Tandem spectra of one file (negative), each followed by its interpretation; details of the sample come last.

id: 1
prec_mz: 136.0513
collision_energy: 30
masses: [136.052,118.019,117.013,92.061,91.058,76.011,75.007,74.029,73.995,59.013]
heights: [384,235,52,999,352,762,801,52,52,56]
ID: Precursor loses CO2 to 92.061. Fragments with one fitting formula: 59.013 C2H3O2-. Formula: undetermined. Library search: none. Retention 9.1 min.

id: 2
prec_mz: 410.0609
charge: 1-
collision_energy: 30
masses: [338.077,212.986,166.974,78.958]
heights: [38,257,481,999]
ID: Likely inorganic or metal-containing ion. Estimated probability 0.65. Retention 9.0 min.

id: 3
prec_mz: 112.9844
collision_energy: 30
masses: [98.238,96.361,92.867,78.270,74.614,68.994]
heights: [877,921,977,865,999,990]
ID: Tentative composition C2F3O2-. A better scan would help confirm this. Much of the strong signal is not assigned to this ion. Retention 10.6 min.

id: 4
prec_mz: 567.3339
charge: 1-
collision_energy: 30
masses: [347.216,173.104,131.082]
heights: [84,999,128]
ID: Formula: undetermined. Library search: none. Retention 9.4 min.

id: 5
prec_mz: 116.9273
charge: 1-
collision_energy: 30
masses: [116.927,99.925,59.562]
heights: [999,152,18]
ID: Likely inorganic or metal-containing ion. A better scan would help confirm this. Estimated probability 0.78. Retention 13.9 min.

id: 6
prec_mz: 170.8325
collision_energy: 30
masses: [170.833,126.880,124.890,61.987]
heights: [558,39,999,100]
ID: Likely inorganic or metal-containing ion. A better scan would help confirm this. Estimated probability 0.78. Retention 10.7 min.

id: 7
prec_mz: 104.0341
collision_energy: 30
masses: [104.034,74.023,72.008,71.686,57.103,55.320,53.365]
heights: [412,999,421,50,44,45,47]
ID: Ion C3H6NO3-, likely [M-H]- of C3H7NO3; structure open. Estimated probability 0.91. Retention 8.9 min.
Peak formulas, by exact mass: 104.034 C3H6NO3- precursor; 74.023 C2H4NO2- loss of CH2O; 72.008 C2H2NO2- loss of CH4O
Possible structures for C3H7NO3 [M-H]- (probability): SERINE, NC(CO)C(=O)O: 0.34; 2,3-dihydroxypropanamide, NC(=O)C(O)CO: 0.13; other: 0.53

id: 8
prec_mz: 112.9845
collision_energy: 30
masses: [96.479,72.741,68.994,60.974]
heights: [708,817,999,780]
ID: The ion is C2F3O2-. A better scan would help confirm this. Much of the strong signal is not assigned to this ion. Retention 13.3 min.

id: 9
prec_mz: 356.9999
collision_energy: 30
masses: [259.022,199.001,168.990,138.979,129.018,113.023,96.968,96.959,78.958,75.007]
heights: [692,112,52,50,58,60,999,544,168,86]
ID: The ion is C6H15O13P2-. Retention 9.7 min.

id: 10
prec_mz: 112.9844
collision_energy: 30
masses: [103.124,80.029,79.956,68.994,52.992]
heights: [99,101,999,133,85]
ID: The ion is C2F3O2-. A better scan would help confirm this. The spectrum may be mixed. Retention 9.8 min.

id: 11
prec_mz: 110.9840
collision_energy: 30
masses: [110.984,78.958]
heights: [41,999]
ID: [M-H]- of CH5O4P; best candidate, uncertain: Methyl dihydrogen phosphate, COP(=O)(O)O. A better scan would help confirm this. Estimated probability 0.69. Retention 8.1 min.
Peak formulas, by exact mass: 110.984 CH4O4P- precursor; 78.958 O3P- loss of CH4O
Possible structures for CH5O4P [M-H]- (probability): Methyl dihydrogen phosphate, COP(=O)(O)O: 0.69; other: 0.31

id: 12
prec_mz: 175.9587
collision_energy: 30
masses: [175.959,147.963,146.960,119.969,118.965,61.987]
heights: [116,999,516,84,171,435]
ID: Likely inorganic or metal-containing ion. Estimated probability 0.80. Retention 10.3 min.

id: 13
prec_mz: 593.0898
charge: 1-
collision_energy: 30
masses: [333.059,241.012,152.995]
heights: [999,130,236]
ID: Ranked ion formulas (unconfirmed): C22H26O17P- (score 0.46, explains 100%); C29H22O12P- (score 0.18, explains 100%). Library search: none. Retention 9.8 min.

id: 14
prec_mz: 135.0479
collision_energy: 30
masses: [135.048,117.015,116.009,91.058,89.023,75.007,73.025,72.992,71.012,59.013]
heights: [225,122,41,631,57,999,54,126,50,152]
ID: Precursor loses CO2 to 91.058. Fragments with one fitting formula: 59.013 C2H3O2-. Formula: undetermined. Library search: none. The spectrum may be mixed. Retention 9.1 min.

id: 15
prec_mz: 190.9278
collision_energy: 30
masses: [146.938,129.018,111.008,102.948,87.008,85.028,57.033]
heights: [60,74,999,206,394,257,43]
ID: Likely inorganic or metal-containing ion. A better scan would help confirm this. Estimated probability 0.78. The spectrum may be mixed. Retention 12.3 min.

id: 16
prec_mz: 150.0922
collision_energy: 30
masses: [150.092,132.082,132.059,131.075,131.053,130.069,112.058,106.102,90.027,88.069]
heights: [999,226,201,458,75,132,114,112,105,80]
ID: Precursor loses CO2 to 106.102. Formula: undetermined. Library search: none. Retention 8.5 min.

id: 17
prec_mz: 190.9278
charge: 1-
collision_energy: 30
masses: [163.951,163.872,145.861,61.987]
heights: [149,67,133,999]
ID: Likely inorganic or metal-containing ion. Estimated probability 0.80. The spectrum may be mixed. Retention 10.3 min.

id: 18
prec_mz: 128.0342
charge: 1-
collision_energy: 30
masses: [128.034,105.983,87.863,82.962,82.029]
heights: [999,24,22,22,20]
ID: Tentative composition C5H6NO3-. Retention 10.6 min.

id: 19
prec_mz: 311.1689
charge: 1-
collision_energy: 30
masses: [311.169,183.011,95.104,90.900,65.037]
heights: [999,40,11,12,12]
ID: Tentative composition C17H27O3S-. Estimated probability 0.64. Retention 15.0 min.
Peak formulas, by exact mass: 311.169 C17H27O3S- precursor; 183.011 C8H7O3S- loss of C9H20
Possible structures for C17H28O3S [M-H]- (probability): C11-LAS, CCCCCCC(CCCC)c1ccc(S(=O)(=O)O)cc1: 0.28; 4-undecan-3-ylbenzenesulfonic acid, CCCCCCCCC(CC)c1ccc(S(=O)(=O)O)cc1: 0.06; other: 0.66

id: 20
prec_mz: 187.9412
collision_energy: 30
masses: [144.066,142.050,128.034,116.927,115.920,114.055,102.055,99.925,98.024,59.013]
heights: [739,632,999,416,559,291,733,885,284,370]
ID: Likely inorganic or metal-containing ion. A better scan would help confirm this. Estimated probability 0.78. The spectrum may be mixed. Retention 8.3 min.

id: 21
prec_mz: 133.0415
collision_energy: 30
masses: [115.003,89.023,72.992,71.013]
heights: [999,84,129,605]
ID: Formula: undetermined. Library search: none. The spectrum may be mixed. Retention 8.0 min.

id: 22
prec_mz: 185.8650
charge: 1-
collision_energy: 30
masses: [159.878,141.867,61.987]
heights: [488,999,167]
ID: Likely inorganic or metal-containing ion. Estimated probability 0.80. Retention 11.3 min.

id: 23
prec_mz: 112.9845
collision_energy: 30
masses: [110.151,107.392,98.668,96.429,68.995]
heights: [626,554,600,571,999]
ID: The ion is C2F3O2-. A better scan would help confirm this. Much of the strong signal is not assigned to this ion. Retention 13.5 min.

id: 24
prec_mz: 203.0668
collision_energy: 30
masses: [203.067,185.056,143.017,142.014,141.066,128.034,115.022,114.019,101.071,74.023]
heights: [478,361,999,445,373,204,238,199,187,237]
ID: Ion C7H11N2O5-, likely [M-H]- of C7H12N2O5; structure open. Likely class: Carboxylic acids and derivatives. Estimated probability 0.93. Retention 7.8 min.
Peak formulas, by exact mass: 203.067 C7H11N2O5- precursor; 185.056 C7H9N2O4- loss of H2O; 142.014 C5H4NO4- loss of C2H7NO; 141.066 C6H9N2O2- loss of CH2O3; 128.034 C5H6NO3- loss of C2H5NO2; 114.019 C4H4NO3- loss of C3H7NO2; 101.071 C4H9N2O- loss of C3H2O4; 74.023 C2H4NO2- loss of C5H7NO3
Possible structures for C7H12N2O5 [M-H]- (probability): 5-amino-2-[(2-hydroxyacetyl)amino]-5-oxopentanoic acid, NC(=O)CCC(NC(=O)CO)C(=O)O (in silico): 0.07; Glutamylglycine, NC(CCC(=O)NCC(=O)O)C(=O)O: 0.06; glycyl-glutamate, NCC(=O)NC(CCC(=O)O)C(=O)O: 0.06; NC(CCC(=O)O)C(=O)NCC(=O)O: 0.04; other: 0.77

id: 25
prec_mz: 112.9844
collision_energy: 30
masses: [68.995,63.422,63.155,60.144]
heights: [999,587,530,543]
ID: Tentative composition C2F3O2-. A better scan would help confirm this. Much of the strong signal is not assigned to this ion. Retention 12.1 min.

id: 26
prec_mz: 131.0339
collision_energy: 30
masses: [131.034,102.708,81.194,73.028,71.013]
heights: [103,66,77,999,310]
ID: The ion is C5H7O4-. Estimated probability 0.98. Retention 8.2 min.
Peak formulas, by exact mass: 131.034 C5H7O4- precursor; 73.028 C3H5O2- loss of C2H2O2; 71.013 C3H3O2- loss of C2H4O2

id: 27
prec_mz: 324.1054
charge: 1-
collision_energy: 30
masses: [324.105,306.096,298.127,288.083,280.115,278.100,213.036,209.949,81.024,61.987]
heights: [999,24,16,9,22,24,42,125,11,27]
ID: Precursor loses CO2 to 280.115, CH2O2 to 278.100. Formula: undetermined. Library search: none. Retention 10.0 min.

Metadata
Source: Arabidopsis thaliana
MS platform: Thermo Q Exactive HF hybrid Orbitrap
Sample: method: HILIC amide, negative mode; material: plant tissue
Project: Arabidopsis Nit1 knockout metabolomics
Accession: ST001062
